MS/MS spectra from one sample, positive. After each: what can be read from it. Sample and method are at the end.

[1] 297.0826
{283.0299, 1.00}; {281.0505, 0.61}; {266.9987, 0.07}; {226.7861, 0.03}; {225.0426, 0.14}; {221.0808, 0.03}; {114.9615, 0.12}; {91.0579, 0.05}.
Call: Probably not a sample metabolite as such: iron adduct ion, FeC10H25O4S+. It comes off at 0.0 min.

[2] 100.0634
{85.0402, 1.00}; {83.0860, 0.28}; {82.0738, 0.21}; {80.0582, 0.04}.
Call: Low-mass fragments fit 85.0402 C3H5N2O+. It comes off at 0.0 min.

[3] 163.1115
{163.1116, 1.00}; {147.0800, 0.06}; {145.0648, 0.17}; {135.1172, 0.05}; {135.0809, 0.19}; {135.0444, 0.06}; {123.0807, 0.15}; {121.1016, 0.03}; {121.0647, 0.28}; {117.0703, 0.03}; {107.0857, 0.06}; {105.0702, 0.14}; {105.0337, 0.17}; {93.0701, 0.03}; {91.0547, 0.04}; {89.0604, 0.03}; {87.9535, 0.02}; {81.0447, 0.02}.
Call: Tentative composition C11H15O+. This spectrum alone may not be enough to confirm it. It comes off at 0.0 min.
Peak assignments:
  91.0547 C7H7+ loss of C4H8O
  93.0701 C7H9+ loss of C4H6O
  105.0337 C7H5O+ loss of C4H10
  105.0702 C8H9+ loss of C3H6O
  107.0857 C8H11+ loss of C3H4O
  117.0703 C9H9+ loss of C2H6O
  121.0647 C8H9O+ loss of C3H6
  121.1016 C9H13+ loss of C2H2O
  123.0807 C8H11O+ loss of C3H4
  135.0809 C9H11O+ loss of C2H4
  135.1172 C10H15+ loss of CO
  147.0800 C10H11O+ loss of CH4
  163.1116 precursor

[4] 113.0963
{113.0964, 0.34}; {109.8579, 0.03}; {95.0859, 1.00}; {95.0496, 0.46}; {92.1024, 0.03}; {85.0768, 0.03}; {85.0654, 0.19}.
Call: Likely formula C7H12O ([M+H]+, ion C7H13O+). It comes off at 0.1 min.
Peak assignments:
  85.0654 C5H9O+ loss of C2H4
  95.0859 C7H11+ loss of H2O
  113.0964 precursor
Chance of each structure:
  3-Hepten-2-one, CCCC=CC(C)=O as [M+H]+ 0.18
  Heptanoate, CCCCCCC(=O)O as [M+H-H2O]+ 0.03
  something else 0.79

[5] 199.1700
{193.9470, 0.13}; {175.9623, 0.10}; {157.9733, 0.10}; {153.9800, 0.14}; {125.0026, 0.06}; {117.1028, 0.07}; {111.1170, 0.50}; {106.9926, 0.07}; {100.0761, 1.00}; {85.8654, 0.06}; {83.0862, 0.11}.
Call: Tentative composition C12H23O2+. This spectrum alone may not be enough to confirm it. It comes off at 0.1 min.

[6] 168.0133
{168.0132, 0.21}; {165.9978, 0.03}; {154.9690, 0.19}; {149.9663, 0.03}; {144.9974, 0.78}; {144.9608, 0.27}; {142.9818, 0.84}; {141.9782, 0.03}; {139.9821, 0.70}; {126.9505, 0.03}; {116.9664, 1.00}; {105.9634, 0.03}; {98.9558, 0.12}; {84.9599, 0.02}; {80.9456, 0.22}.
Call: Reads as inorganic or metal-containing ion. It comes off at 0.2 min.

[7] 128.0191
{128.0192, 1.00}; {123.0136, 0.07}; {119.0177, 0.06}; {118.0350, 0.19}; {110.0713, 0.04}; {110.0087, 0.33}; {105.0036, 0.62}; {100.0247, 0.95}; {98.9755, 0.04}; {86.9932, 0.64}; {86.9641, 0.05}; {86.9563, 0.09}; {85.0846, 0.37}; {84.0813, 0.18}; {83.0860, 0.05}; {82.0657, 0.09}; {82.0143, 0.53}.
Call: Probably not a sample metabolite as such: magnesium adduct ion, MgC3H6NO3+. It comes off at 0.2 min.

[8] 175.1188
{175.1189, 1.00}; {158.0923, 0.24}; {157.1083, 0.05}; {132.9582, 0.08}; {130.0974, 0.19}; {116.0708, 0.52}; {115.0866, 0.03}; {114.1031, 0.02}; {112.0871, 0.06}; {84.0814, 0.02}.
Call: Likely Arginine, NC(N)=NCCCC(N)C(=O)O (C6H14N4O2, [M+H]+). Likely class: Carboxylic acids and derivatives. It comes off at 0.2 min.
Peak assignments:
  112.0871 C5H10N3+ loss of CH5NO2
  115.0866 C5H11N2O+ loss of CH4N2O
  116.0708 C5H10NO2+ (*CCCC(N)C(=O)O)
  130.0974 C5H12N3O+ loss of CH3NO
  157.1083 C6H13N4O+ loss of H2O
  158.0923 C6H12N3O2+ loss of NH3
  175.1189 precursor
Chance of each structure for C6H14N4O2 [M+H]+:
  Arginine, NC(N)=NCCCC(N)C(=O)O 0.87
  something else 0.13

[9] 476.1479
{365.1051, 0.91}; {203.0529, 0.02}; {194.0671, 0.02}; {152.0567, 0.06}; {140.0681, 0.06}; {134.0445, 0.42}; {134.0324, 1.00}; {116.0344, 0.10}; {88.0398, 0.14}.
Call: Low-mass fragments fit 116.0344 C4H6NO3+, 88.0398 C3H6NO2+. It comes off at 0.3 min.

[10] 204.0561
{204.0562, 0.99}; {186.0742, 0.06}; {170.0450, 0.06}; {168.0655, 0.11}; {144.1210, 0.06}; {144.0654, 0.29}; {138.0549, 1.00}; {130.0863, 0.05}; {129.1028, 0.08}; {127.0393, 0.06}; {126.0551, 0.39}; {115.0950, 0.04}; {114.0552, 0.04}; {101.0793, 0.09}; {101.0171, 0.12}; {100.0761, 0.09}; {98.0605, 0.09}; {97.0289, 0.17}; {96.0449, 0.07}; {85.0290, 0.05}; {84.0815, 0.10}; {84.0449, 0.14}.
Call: Low-mass fragments fit 144.0654 C6H10NO3+, 127.0393 C6H7O3+, 126.0551 C6H8NO2+, 84.0815 C5H10N+. It comes off at 0.3 min.

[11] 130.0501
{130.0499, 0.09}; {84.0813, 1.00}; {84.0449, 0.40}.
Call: The ion is C5H8NO3+. Much of the strong signal is not assigned to this ion. It comes off at 0.3 min.

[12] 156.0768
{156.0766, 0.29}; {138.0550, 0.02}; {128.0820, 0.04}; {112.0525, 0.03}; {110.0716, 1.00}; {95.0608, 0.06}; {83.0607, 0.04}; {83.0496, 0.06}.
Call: Likely histidine, NC(Cc1c[nH]cn1)C(=O)O (C6H9N3O2, [M+H]+). Likely class: Carboxylic acids and derivatives. It comes off at 0.3 min.
Peak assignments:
  83.0496 C5H7O+ loss of CH3N3O
  95.0608 C5H7N2+ loss of CH3NO2
  110.0716 C5H8N3+ histidine immonium
  128.0820 C5H10N3O+ loss of CO
  156.0766 precursor
Chance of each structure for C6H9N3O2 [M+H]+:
  histidine, NC(Cc1c[nH]cn1)C(=O)O 0.87
  something else 0.13

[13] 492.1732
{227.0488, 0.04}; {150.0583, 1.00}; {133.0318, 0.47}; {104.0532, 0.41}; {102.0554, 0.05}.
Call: No confident match or formula. It comes off at 0.3 min.

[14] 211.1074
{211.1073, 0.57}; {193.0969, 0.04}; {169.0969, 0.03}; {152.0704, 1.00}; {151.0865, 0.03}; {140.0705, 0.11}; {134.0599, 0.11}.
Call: Tentatively CC(=O)NCc1c(CO)cnc(C)c1O (C10H14N2O3, [M+H]+). Likely class: Pyridines and derivatives. It comes off at 0.4 min.
Peak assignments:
  134.0599 C8H8NO+ loss of C2H7NO2
  140.0705 C7H10NO2+ loss of C3H5NO
  152.0704 C8H10NO2+ loss of C2H5NO
  193.0969 C10H13N2O2+ loss of H2O
  211.1073 precursor
Chance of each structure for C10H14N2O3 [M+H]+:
  CC(=O)NCc1c(CO)cnc(C)c1O 0.64
  CC(=O)NCc1c(C)cc(C)n(O)c1=O 0.04
  CC(=O)OCc1cnc(C)c(O)c1CN 0.04
  something else 0.28

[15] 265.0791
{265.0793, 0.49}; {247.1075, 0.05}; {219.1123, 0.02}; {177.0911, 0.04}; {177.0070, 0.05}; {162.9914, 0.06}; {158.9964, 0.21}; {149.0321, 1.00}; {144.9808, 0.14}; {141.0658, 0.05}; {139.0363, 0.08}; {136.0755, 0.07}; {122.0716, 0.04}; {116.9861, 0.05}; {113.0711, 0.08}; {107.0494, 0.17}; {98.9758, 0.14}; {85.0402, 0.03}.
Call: Tentatively Thymidine, Cc1cn(C2CC(O)C(CO)O2)c(=O)[nH]c1=O (C10H14N2O5, [M+Na]+). It comes off at 0.4 min.
Peak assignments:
  107.0494 C7H7O+
  113.0711 C5H9N2O+
  136.0755 C8H10NO+
  141.0658 C6H9N2O2+
  149.0321 C5H6N2NaO2+
  265.0793 precursor
Chance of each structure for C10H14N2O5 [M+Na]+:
  Thymidine, Cc1cn(C2CC(O)C(CO)O2)c(=O)[nH]c1=O 0.69
  Cc1cn(C2OCC(O)C2CO)c(=O)nc1O 0.04
  something else 0.27

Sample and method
Organism or sample type: Streptomyces albus
Mass spectrometer: Q Exactive
Preparation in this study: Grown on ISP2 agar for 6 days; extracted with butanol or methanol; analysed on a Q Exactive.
Sample: time: 6 days; medium: ISP2 agar; strain: ATCC 21838
Data set: Streptomyces albus ATCC 21838
